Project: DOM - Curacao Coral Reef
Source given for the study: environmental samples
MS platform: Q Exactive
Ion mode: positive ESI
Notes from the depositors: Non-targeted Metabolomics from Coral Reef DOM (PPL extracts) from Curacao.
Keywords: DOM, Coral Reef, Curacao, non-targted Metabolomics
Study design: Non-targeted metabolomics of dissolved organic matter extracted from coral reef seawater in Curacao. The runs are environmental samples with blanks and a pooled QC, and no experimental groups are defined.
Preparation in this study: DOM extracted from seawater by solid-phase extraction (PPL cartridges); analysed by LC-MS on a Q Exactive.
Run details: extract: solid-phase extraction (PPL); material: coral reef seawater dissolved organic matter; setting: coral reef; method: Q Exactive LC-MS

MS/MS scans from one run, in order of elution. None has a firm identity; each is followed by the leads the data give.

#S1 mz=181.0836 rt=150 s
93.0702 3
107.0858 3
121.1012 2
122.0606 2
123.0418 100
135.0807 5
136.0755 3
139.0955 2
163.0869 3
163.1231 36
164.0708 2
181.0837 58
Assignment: Tentative composition C8H14NaO3+. Estimated probability 0.73.
Possible structures for C8H14O3 [M+Na]+ (probability): 1-hydroxypropyl 2-methylbut-2-enoate, CC=C(C)C(=O)OC(O)CC (0.23); 1-hydroxypropyl 3-methylbut-2-enoate, CCC(O)OC(=O)C=C(C)C (0.07); 4-hydroxy-4-methylheptane-2,6-dione, CC(=O)CC(C)(O)CC(C)=O (0.04); other (0.66)
Peaks: 181.0837: C8H14NaO3+ (precursor); 123.0418: C5H8NaO2+ (loss of C3H6O)

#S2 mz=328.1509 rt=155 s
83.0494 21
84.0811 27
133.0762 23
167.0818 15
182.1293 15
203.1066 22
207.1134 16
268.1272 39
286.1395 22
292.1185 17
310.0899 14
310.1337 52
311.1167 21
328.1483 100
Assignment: Neutral losses: C2H2O to 286.1395. By mass alone: 167.0818 C8H11N2O2+, 133.0762 C8H9N2+, 84.0811 C5H10N+, 83.0494 C5H7O+. Commonly read as 84.0811 (lysine or pipecolate immonium), though other structures fit. Formula: undetermined. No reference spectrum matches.

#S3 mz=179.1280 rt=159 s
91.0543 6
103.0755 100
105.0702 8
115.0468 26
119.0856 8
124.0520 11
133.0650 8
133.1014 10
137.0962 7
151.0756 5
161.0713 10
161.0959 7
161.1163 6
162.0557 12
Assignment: Formula candidates: C8H19O4+ (31% of fragment height). Top candidate: [M+H]+ of C8H18O4. Under C8H19O4+: main product ions: 161.1163 C8H17O3+, 103.0755 C5H11O2+, 91.0543 C7H7+. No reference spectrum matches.

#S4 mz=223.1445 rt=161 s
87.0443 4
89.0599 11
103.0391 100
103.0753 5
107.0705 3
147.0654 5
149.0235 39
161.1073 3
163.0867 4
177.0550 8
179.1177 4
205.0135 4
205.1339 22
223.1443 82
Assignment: Tentative composition C12H19N2O2+. Much of the strong signal is not assigned to this ion.

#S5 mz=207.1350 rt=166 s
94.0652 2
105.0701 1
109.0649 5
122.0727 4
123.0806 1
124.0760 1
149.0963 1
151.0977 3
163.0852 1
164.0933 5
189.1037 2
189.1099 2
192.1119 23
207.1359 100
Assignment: Tentative composition C9H15N6+. Estimated probability 0.55.
Peaks: 207.1359: C9H15N6+ (precursor); 192.1119: C8H12N6+•; 164.0933: C7H10N5+ (loss of C2H5N); 151.0977: C7H11N4+ (loss of C2H4N2); 94.0652: C6H8N+

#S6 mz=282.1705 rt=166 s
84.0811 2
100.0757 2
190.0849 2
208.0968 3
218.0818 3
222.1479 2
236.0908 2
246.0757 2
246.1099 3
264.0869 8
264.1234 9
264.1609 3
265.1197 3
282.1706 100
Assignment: Ion C15H24NO4+, likely [M+H]+ of C15H23NO4; structure open.

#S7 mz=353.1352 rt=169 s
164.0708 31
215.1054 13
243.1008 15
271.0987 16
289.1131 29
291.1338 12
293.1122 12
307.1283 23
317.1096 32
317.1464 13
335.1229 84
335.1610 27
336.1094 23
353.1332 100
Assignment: Tentative composition C16H21N2O7+.

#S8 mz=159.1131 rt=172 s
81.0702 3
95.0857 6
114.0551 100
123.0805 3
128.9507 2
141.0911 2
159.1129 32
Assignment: Ion C7H15N2O2+, likely [M+H]+ of C7H14N2O2; structure open. Estimated probability 0.83.
Peaks: 159.1129: C7H15N2O2+ (precursor); 114.0551: C5H8NO2+ (loss of C2H7N)

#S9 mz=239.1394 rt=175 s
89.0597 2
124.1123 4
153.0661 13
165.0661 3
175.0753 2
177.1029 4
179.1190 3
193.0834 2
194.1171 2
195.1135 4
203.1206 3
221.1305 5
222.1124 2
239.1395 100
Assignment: Ion C12H19N2O3+, likely [M+H]+ of C12H18N2O3; structure open. Estimated probability 0.78.
Peaks: 239.1395: C12H19N2O3+ (precursor); 222.1124: C12H16NO3+ (loss of NH3); 195.1135: C10H15N2O2+ (loss of C2H4O); 194.1171: C11H16NO2+ (loss of CH3NO); 177.1029: C10H13N2O+ (loss of C2H6O2); 175.0753: C11H11O2+ (loss of CH8N2O); 165.0661: C8H9N2O2+ (loss of C4H10O); 153.0661: C7H9N2O2+ (loss of C5H10O); 124.1123: C8H14N+

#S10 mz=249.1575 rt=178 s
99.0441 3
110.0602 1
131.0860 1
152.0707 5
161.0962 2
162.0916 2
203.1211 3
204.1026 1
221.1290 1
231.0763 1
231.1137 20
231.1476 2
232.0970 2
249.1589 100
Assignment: Tentative composition C12H22N2NaO2+. This ion alone may not settle the call.

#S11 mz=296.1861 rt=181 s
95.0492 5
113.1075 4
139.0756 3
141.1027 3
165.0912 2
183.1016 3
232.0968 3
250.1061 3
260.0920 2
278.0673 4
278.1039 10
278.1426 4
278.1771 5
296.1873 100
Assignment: Tentative composition C16H26NO4+.

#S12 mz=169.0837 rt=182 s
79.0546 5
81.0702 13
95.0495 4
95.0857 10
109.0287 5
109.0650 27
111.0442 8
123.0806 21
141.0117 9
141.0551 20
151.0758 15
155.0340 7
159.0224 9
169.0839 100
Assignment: Tentative composition C7H14NaO3+.

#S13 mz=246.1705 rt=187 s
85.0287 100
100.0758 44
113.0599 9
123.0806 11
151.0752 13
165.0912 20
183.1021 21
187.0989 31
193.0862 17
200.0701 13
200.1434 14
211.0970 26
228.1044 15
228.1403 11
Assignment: Tentative composition C12H24NO4+. Estimated probability 0.84.
Peaks: 183.1021: C10H15O3+ (loss of C2H9NO); 165.0912: C10H13O2+ (loss of C2H11NO2); 151.0752: C9H11O2+ (loss of C3H13NO2); 123.0806: C8H11O+; 113.0599: C6H9O2+; 100.0758: C5H10NO+; 85.0287: C4H5O2+

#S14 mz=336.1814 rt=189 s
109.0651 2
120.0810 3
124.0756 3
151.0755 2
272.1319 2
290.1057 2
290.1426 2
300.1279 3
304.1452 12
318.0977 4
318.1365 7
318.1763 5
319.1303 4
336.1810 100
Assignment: Tentative composition C18H26NO5+. A better scan would help confirm this.

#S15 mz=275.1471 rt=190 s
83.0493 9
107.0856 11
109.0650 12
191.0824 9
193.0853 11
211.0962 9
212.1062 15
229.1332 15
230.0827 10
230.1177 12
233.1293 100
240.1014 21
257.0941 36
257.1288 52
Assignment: By mass alone: 109.0650 C7H9O+, 107.0856 C8H11+, 83.0493 C5H7O+. Formula: undetermined. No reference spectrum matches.
